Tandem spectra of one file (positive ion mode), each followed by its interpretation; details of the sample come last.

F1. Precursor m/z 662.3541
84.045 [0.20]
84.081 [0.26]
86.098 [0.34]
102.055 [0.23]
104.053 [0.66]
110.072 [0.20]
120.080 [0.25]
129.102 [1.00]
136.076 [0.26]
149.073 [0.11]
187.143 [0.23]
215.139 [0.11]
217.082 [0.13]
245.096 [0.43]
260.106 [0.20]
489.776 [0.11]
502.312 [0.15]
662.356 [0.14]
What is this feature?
By mass alone: 120.080 C8H10N+, 102.055 C4H8NO2+, 84.081 C5H10N+, 84.045 C4H6NO+. Often a marker: 120.080 (phenylalanine immonium), 84.081 (lysine or pipecolate immonium), 84.045 (glutamate or glutamine fragment); isomers are possible. Eluted at 4.0 min.

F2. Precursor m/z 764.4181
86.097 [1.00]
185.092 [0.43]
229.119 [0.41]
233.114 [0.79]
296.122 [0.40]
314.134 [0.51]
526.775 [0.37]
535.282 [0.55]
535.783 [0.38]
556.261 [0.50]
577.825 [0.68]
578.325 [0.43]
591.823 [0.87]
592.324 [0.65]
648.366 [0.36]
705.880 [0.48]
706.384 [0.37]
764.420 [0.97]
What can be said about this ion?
By mass alone: 86.097 C5H12N+. Often a marker: 86.097 (leucine or isoleucine immonium); isomers are possible. Eluted at 4.3 min.

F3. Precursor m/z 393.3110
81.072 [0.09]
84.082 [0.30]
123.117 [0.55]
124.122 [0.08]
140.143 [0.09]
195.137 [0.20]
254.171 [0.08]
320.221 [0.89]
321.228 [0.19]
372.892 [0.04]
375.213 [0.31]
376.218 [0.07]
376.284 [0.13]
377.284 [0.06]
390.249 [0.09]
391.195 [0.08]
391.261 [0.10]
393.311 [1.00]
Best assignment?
Tentative composition C23H41N2O3+. Eluted at 4.2 min.
Peaks:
84.082 C5H10N+
123.117 C9H15+
140.143 C9H18N+
195.137 C12H19O2+ loss of C11H22N2O
320.221 C19H30NO3+ loss of C4H11N
321.228 C19H31NO3+•
376.284 C23H38NO3+ loss of NH3
393.311 C23H41N2O3+ precursor

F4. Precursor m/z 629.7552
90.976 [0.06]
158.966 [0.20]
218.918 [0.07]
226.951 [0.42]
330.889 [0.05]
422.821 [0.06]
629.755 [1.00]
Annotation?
Reads as inorganic or metal-containing ion. Eluted at 9.8 min.

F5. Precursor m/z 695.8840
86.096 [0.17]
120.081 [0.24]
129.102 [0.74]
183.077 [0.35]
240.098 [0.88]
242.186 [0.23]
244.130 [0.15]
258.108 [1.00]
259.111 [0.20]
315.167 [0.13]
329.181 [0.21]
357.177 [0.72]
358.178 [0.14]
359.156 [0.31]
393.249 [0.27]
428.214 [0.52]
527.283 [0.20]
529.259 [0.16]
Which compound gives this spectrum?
By mass alone: 120.081 C8H10N+, 86.096 C5H12N+. Often a marker: 120.081 (phenylalanine immonium), 86.096 (leucine or isoleucine immonium); isomers are possible. Eluted at 4.0 min.

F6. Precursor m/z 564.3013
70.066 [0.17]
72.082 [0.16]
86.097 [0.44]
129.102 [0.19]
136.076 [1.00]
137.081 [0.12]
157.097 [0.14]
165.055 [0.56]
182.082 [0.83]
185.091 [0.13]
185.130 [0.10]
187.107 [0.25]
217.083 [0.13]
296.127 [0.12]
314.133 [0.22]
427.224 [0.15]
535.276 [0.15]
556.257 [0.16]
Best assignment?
By mass alone: 86.097 C5H12N+, 72.082 C4H10N+, 70.066 C4H8N+. Often a marker: 86.097 (leucine or isoleucine immonium), 70.066 (proline immonium); isomers are possible. Eluted at 4.4 min.

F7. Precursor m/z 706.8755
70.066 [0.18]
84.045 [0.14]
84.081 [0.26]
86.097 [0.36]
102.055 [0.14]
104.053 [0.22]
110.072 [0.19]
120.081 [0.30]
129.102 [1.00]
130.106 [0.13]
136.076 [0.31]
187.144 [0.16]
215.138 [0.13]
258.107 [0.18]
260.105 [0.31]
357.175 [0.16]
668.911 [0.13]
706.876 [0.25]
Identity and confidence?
By mass alone: 120.081 C8H10N+, 102.055 C4H8NO2+, 86.097 C5H12N+, 84.081 C5H10N+, 84.045 C4H6NO+, 70.066 C4H8N+. Often a marker: 120.081 (phenylalanine immonium), 86.097 (leucine or isoleucine immonium), 84.081 (lysine or pipecolate immonium); isomers are possible. Eluted at 4.0 min.

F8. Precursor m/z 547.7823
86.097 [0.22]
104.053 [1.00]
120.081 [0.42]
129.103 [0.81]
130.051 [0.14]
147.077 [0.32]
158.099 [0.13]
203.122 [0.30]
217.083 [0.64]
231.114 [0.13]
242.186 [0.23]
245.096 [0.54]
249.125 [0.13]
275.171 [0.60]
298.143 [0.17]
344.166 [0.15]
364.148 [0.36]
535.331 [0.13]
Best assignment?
By mass alone: 130.051 C5H8NO3+, 120.081 C8H10N+, 86.097 C5H12N+. Often a marker: 120.081 (phenylalanine immonium), 86.097 (leucine or isoleucine immonium); isomers are possible. Eluted at 4.1 min.

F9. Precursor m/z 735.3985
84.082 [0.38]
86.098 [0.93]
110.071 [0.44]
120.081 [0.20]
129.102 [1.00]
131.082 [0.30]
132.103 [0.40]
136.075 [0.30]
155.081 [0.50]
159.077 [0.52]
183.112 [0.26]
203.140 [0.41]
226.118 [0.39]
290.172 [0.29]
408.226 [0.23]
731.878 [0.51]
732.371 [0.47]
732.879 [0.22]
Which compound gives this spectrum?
By mass alone: 132.103 C6H14NO2+, 120.081 C8H10N+, 84.082 C5H10N+. Often a marker: 120.081 (phenylalanine immonium), 84.082 (lysine or pipecolate immonium); isomers are possible. Eluted at 4.1 min.

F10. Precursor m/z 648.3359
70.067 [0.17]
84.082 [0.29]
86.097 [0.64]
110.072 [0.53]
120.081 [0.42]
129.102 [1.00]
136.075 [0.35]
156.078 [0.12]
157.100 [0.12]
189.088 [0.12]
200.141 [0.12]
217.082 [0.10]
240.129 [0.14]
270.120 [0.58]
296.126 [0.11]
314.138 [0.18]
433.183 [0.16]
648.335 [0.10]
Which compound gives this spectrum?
By mass alone: 120.081 C8H10N+, 86.097 C5H12N+. Often a marker: 120.081 (phenylalanine immonium), 86.097 (leucine or isoleucine immonium); isomers are possible. Eluted at 4.2 min.

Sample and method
Organism: Mus musculus
MS platform: impact
Preparation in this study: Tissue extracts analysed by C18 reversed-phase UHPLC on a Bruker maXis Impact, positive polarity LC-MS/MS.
Treatment: GBS colonization
Method: C18 RP-UHPLC positive maXis Impact
Material: vagina
